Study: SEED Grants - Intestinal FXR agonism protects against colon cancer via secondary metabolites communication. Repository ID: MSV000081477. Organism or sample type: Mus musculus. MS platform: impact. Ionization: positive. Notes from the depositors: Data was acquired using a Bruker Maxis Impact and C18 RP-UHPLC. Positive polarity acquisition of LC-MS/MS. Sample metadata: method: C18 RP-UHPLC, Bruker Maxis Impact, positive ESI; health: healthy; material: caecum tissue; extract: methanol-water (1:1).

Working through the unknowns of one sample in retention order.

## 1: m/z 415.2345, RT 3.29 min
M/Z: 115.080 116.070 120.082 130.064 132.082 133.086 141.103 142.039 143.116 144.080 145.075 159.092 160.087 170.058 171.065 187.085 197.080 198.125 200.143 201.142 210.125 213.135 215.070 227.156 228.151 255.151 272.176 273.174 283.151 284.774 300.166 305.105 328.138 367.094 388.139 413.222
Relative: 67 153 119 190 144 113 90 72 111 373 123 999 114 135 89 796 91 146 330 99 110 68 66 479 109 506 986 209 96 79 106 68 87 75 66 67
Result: Small ions: 160.087 C9H10N3+, 159.092 C10H11N2+, 144.080 C10H10N+, 141.103 C7H13N2O+, 133.086 C6H13O3+.

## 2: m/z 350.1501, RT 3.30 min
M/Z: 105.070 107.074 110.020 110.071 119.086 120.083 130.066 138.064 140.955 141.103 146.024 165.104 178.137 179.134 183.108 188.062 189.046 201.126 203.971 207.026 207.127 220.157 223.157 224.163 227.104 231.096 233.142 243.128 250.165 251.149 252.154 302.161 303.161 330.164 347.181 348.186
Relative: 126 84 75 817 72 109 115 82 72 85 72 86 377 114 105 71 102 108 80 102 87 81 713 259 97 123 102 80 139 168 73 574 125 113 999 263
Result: Ion formula C20H20N3O3+; adduct and structure open. This scan alone may not settle the call. Some main peaks are unassigned, so the spectrum may be mixed.

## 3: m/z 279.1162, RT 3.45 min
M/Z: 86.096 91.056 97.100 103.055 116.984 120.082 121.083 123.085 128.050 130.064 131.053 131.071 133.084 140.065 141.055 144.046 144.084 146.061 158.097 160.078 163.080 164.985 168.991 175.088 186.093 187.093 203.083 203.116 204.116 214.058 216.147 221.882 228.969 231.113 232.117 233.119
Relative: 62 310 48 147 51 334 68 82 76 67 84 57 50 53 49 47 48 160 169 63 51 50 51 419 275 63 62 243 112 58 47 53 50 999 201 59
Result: Best ion formula, uncertain: C14H19N2O2S+. This scan alone may not settle the call.

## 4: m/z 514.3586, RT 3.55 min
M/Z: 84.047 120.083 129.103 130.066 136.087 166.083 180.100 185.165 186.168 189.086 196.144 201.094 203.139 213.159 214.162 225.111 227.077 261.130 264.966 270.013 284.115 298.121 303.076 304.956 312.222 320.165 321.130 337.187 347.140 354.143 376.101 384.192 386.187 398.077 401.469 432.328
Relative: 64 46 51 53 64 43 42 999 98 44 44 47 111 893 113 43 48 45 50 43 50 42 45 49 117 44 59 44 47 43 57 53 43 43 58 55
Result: Best ion formula, uncertain: C25H48N5O6+. This scan alone may not settle the call. (p = 0.77).
Annotated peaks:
227.077 = C8H11N4O4+
225.111 = C12H17O4+
213.159 = C11H21N2O2+
203.139 = C9H19N2O3+
196.144 = C10H18N3O+
185.165 = C10H21N2O+
166.083 = C4H12N3O4+
136.087 = C7H10N3+
130.066 = C9H8N+
Ranked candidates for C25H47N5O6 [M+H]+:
CCC(NC(=O)C(NC(=O)C(N)C(C)C)C(C)C)C(=O)NC(CC(C)C)C(=O)NC(C(=O)O)C(C)C 6%
CCC(NC(=O)C(N)C(C)C)C(=O)NC(C(=O)NC(C(=O)NC(CC(C)C)C(=O)O)C(C)C)C(C)C (in silico) 4%
something else 90%

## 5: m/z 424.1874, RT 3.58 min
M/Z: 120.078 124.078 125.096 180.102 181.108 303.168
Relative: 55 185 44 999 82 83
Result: Best ion formula, uncertain: C20H30N3O5S+. This scan alone may not settle the call. (p = 0.54).
Annotated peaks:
180.102 = C10H14NO2+
125.096 = C8H13O+

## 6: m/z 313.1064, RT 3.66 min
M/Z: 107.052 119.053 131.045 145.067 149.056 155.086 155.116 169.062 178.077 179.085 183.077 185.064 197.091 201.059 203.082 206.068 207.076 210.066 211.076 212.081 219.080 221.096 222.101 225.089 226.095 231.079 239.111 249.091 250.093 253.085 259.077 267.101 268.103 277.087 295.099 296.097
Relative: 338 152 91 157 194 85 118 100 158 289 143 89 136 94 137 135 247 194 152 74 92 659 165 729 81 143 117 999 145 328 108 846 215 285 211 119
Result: Best ion formula, uncertain: C18H17O5+. This scan alone may not settle the call.

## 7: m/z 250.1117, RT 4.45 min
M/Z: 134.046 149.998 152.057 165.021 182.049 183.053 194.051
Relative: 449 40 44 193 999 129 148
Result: Best ion formula, uncertain: C11H16N5S+. This scan alone may not settle the call. (p = 0.70).
Annotated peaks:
182.049 = C6H8N5S+ (loss of C5H8)
134.046 = C5H4N5+
Ranked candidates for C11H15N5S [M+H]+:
N-(3-methylbut-2-enyl)-2-methylsulfanyl-7H-purin-6-amine, CSc1nc(NCC=C(C)C)c2[nH]cnc2n1 26%
something else 74%

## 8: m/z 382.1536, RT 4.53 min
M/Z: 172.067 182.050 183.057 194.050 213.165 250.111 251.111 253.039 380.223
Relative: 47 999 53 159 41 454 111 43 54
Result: [M+H]+ of C16H23N5O4S, probably CSc1nc(NCC=C(C)C)c2ncn(C3OC(CO)C(O)C3O)c2n1. Likely class: Purine nucleosides. (p = 0.72).
Annotated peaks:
253.039 = C9H9N4O3S+
194.050 = C7H8N5S+
182.050 = C6H8N5S+
Ranked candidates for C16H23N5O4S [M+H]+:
CSc1nc(NCC=C(C)C)c2ncn(C3OC(CO)C(O)C3O)c2n1 72%
something else 28%

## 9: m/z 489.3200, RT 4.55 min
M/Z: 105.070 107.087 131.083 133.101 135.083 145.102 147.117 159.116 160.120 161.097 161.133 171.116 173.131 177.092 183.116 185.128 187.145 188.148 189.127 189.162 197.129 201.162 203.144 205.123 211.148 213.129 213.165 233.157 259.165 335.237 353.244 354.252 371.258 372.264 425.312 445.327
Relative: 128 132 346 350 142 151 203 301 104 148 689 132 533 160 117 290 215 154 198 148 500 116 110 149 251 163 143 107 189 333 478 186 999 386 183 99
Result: Ion formula C29H45O6+; adduct and structure open. This scan alone may not settle the call.

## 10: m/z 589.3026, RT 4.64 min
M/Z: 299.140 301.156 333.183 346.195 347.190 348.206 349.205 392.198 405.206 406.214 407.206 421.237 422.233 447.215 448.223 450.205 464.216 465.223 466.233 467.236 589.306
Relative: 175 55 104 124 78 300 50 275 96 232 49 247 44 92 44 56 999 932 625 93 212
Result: Ion C33H41N4O6+, likely [M+H]+ of C33H40N4O6; structure open. (p = 0.86).
Annotated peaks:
466.233 = C26H32N3O5+
464.216 = C26H30N3O5+
450.205 = C30H28NO3+
448.223 = C26H30N3O4+
447.215 = C28H31O5+
422.233 = C26H32NO4+
407.206 = C23H27N4O3+
405.206 = C26H29O4+
348.206 = C22H26N3O+
333.183 = C23H25O2+
299.140 = C20H17N3+•
Ranked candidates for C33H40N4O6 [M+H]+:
CC=C1C(=CC2=NC(=Cc3[nH]c(CC4NC(=O)C(CC)=C4C)c(C)c3CCC(=O)O)C(CCC(=O)O)=C2C)NC(=O)C1C (in silico) 13%
something else 87%

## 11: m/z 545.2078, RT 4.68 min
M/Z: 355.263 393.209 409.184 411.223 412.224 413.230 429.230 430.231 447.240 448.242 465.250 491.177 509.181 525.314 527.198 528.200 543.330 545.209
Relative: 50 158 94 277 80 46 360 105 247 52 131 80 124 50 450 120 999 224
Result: Neutral losses: H2O to 527.198, SO3 to 465.250.

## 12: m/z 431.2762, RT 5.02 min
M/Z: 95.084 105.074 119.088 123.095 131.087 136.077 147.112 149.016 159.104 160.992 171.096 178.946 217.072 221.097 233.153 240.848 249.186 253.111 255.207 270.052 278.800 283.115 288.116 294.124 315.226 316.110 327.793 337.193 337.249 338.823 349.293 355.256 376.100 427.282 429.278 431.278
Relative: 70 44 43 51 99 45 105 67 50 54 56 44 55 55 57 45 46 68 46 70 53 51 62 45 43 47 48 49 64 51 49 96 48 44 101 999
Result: Best ion formula, uncertain: C24H40NaO5+. This scan alone may not settle the call.

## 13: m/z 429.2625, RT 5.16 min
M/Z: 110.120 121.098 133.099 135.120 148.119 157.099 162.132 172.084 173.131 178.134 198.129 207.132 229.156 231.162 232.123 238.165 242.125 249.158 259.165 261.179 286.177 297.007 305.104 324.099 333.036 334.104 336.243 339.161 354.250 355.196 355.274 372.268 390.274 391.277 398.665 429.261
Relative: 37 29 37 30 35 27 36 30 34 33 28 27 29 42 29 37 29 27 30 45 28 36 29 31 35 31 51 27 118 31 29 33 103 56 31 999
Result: Best ion formula, uncertain: C26H37O5+. This scan alone may not settle the call.

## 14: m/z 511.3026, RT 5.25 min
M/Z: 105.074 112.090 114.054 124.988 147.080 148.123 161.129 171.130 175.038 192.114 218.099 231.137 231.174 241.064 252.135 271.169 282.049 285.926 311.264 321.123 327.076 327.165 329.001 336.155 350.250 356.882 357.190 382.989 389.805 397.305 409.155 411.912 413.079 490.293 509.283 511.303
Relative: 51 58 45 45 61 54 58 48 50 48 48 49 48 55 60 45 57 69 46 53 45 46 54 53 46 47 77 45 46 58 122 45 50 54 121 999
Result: Best ion formula, uncertain: C29H44NaO6+. Another ion of the same compound would help confirm this.

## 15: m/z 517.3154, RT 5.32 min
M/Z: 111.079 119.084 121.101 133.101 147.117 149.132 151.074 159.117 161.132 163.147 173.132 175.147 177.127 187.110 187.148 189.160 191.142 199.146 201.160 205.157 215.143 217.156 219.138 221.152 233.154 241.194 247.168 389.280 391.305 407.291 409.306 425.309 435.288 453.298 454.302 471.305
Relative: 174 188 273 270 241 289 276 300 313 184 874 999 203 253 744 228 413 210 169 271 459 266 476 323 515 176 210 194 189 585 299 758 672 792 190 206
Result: Ion C30H45O7+, likely [M+H]+ of C30H44O7; structure open. (p = 0.94).
Annotated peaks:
453.298 = C29H41O4+ (loss of CH2O2 + H2O)
435.288 = C29H39O3+ (loss of CH6O4)
247.168 = C16H23O2+
241.194 = C18H25+
233.154 = C15H21O2+
219.138 = C14H19O2+
215.143 = C15H19O+
191.142 = C13H19O+
187.148 = C14H19+
177.127 = C12H17O+
173.132 = C13H17+
161.132 = C12H17+
159.117 = C12H15+
149.132 = C11H17+
147.117 = C11H15+
133.101 = C10H13+
121.101 = C9H13+

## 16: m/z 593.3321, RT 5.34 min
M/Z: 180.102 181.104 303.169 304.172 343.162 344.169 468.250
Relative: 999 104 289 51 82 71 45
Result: [M+H]+ of C33H44N4O6; best candidate, uncertain: Urobilinogen, CCC1=C(C)C(Cc2[nH]c(Cc3[nH]c(CC4NC(=O)C(C)=C4CC)c(C)c3CCC(=O)O)c(CCC(=O)O)c2C)NC1=O. (p = 0.65).
Annotated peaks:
303.169 = C17H23N2O3+
180.102 = C10H14NO2+
Ranked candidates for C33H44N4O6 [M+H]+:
Urobilinogen, CCC1=C(C)C(Cc2[nH]c(Cc3[nH]c(CC4NC(=O)C(C)=C4CC)c(C)c3CCC(=O)O)c(CCC(=O)O)c2C)NC1=O 65%
CCC1=C(C)C(Cc2[nH]c(Cc3[nH]c(CC4NC(=O)C(CC)=C4C)c(C)c3CCC(=O)O)c(CCC(=O)O)c2C)NC1=O 6%
something else 29%
